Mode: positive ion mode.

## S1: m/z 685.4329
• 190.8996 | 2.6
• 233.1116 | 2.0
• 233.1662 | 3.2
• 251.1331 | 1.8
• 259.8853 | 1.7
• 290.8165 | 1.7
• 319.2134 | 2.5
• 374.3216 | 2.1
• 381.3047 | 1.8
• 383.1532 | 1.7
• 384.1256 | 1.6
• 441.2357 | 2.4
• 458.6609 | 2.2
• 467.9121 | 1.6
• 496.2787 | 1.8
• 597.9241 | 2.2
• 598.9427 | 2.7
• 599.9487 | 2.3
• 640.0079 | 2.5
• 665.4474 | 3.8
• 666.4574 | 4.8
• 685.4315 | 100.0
The ion is C42H63NaO4P+. This ion alone may not settle the call. Eluted at 9.0 min.

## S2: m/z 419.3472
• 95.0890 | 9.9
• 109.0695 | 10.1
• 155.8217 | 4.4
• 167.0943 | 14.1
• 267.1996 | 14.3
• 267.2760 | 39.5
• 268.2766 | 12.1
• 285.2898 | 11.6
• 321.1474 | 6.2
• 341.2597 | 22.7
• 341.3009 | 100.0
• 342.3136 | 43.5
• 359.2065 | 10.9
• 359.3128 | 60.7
Neutral losses: C6H6 to 341.3009. No formula scored well. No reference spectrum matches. Eluted at 7.8 min.

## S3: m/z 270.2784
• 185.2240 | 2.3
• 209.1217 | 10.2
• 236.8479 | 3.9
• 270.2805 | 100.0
Ion formula probably C17H36NO+. A better scan would help confirm this. Eluted at 8.8 min.

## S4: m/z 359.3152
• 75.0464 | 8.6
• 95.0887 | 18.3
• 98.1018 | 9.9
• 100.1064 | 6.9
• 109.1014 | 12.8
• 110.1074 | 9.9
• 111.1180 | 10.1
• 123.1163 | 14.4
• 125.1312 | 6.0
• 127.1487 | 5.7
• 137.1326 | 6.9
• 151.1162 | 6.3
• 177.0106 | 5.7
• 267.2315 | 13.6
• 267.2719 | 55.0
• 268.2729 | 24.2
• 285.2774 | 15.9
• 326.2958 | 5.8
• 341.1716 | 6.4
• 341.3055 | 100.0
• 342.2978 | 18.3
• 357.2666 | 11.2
Likely the lipid MG 18:0 (C21H42O4, [M+H]+). A better scan would help confirm this. (p = 0.71). Eluted at 7.9 min.
Fragment ions: 341.3055 = C21H41O3+ loss of H2O | 285.2774 = C18H37O2+ loss of C3H6O2 | 137.1326 = C10H17+ | 127.1487 = C9H19+ | 125.1312 = C9H17+ | 123.1163 = C9H15+ | 111.1180 = C8H15+ | 109.1014 = C8H13+

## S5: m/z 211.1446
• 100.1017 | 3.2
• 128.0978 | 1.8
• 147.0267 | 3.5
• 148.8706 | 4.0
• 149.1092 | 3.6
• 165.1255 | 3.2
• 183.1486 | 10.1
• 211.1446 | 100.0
The ion is C11H19N2O2+. A better scan would help confirm this. Eluted at 4.7 min.

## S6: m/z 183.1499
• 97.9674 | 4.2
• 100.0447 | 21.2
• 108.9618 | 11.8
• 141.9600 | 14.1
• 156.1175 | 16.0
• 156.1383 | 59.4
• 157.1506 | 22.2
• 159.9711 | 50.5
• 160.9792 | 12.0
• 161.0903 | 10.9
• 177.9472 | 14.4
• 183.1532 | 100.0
Neutral losses: HCN to 156.1383. No formula scored well. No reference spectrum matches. Eluted at 3.3 min.

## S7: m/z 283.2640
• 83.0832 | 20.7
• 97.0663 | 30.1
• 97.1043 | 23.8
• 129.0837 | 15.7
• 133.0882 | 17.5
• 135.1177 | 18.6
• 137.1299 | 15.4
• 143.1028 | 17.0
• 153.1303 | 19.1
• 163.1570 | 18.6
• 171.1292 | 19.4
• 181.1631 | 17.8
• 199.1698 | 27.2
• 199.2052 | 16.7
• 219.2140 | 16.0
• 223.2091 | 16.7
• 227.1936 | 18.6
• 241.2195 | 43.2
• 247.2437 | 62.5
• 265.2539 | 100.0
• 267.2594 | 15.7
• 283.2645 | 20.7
Ion formula probably C18H35O2+. Much of the strong signal is not assigned to this ion. Eluted at 6.4 min.

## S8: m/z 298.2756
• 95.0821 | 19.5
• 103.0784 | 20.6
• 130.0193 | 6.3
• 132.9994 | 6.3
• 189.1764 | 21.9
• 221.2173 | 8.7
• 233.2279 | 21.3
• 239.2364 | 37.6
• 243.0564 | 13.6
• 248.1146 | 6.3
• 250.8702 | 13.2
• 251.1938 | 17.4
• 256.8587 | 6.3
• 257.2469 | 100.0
The ion is C18H36NO2+. A better scan would help confirm this. (p = 0.91). Eluted at 7.7 min.
Fragment ions: 257.2469 = C16H33O2+ loss of C2H3N | 239.2364 = C16H31O+ loss of C2H5NO | 233.2279 = C17H29+ loss of CH7NO2

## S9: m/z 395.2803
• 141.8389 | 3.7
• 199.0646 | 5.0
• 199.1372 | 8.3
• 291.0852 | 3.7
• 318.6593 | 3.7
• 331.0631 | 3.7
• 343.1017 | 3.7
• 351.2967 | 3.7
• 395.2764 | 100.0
Ion formula probably C21H40NaO5+. This ion alone may not settle the call. Eluted at 6.2 min.

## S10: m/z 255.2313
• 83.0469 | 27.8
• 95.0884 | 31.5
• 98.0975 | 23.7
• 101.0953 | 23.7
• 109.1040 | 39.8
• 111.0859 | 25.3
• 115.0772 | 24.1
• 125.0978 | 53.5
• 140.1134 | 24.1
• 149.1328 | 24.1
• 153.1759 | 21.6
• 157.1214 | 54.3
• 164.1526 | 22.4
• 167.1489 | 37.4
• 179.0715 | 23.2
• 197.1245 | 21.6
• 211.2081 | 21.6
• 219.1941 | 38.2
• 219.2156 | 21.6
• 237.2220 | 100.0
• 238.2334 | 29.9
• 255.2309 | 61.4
A weak lead: FA 16:1, C16H30O2, [M+H]+. Much of the strong signal is not assigned to this ion. Eluted at 5.8 min.

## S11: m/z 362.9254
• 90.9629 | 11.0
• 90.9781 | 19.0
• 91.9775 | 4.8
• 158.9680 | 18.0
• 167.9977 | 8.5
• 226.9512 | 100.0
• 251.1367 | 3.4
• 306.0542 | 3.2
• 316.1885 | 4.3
Reads as inorganic or metal-containing ion. (p = 0.80). Eluted at 9.9 min.

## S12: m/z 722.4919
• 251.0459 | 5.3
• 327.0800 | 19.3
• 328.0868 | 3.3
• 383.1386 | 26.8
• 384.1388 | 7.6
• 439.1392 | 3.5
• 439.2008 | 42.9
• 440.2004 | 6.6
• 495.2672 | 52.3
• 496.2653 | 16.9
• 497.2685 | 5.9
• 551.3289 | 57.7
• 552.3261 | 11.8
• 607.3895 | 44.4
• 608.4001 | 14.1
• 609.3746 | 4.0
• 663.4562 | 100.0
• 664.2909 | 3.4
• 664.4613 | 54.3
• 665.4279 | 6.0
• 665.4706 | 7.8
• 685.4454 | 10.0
Ion formula probably C44H69NO5P+. (p = 0.58). Eluted at 9.0 min.
Fragment ions: 665.4706 = C42H66O4P+ loss of C2H3NO | 665.4279 = C41H62O5P+ loss of C3H7N | 663.4562 = C42H64O4P+ loss of C2H5NO | 609.3746 = C37H54O5P+ loss of C7H15N | 607.3895 = C38H56O4P+ loss of C6H13NO | 552.3261 = C33H47NO4P+ loss of C11H22O | 551.3289 = C34H48O4P+ loss of C10H21NO | 496.2653 = C29H39NO4P+ | 495.2672 = C30H40O4P+ | 440.2004 = C25H31NO4P+ | 439.2008 = C26H32O4P+

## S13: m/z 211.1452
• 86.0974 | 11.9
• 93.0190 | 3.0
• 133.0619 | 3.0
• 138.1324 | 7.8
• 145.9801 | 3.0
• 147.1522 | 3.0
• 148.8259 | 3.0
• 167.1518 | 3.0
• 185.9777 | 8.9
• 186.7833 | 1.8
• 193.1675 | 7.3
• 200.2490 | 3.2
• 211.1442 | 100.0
The ion is C11H19N2O2+. A better scan would help confirm this. Eluted at 7.7 min.

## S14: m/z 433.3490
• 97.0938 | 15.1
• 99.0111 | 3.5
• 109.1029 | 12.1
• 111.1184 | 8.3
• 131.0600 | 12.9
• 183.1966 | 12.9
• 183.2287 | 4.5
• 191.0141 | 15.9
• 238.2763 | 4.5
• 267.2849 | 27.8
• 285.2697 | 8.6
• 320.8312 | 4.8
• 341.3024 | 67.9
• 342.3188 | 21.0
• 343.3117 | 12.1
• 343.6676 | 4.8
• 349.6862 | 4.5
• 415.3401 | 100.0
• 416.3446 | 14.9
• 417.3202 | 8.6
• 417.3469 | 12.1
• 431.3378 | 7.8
Ion formula probably C24H49O6+. (p = 0.56). Eluted at 7.5 min.
Possible structures for C24H48O6 [M+H]+ (probability): 3-(2,3-Dihydroxypropoxy)-2-hydroxypropyl stearate, CCCCCCCCCCCCCCCCCC(=O)OCC(O)COCC(O)CO: 0.41 | none of these: 0.59
Fragment ions: 417.3202 = C23H45O6+ loss of CH4 | 415.3401 = C24H47O5+ loss of H2O | 341.3024 = C21H41O3+ loss of C3H8O3 | 111.1184 = C8H15+ | 109.1029 = C8H13+

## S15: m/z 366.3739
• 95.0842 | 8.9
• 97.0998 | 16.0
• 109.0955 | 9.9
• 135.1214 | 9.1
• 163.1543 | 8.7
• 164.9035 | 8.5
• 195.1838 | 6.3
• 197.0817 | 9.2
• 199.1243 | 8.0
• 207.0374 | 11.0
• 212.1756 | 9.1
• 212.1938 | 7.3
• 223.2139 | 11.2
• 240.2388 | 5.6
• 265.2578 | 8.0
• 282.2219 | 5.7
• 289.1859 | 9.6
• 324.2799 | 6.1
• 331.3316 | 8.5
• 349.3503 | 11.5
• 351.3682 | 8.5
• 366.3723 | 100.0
Ion formula probably C24H48NO+. A better scan would help confirm this. Eluted at 8.9 min.

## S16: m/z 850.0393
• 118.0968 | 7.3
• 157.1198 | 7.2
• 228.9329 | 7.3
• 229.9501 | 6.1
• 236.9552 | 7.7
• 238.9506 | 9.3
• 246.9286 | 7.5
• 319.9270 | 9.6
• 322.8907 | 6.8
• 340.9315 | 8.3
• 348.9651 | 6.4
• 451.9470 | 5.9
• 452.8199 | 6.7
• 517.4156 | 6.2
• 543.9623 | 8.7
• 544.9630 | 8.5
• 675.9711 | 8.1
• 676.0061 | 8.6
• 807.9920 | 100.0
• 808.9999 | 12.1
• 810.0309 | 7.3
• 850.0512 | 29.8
Neutral losses: C3H6 to 807.9920. Low-mass fragments fit 118.0968 C4H12N3O+. No formula scored well. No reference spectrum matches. Eluted at 8.7 min.

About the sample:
Instrument: maXis
Sample metadata: run type: blank
Title: Staphylococcus healthy skin isolates
Repository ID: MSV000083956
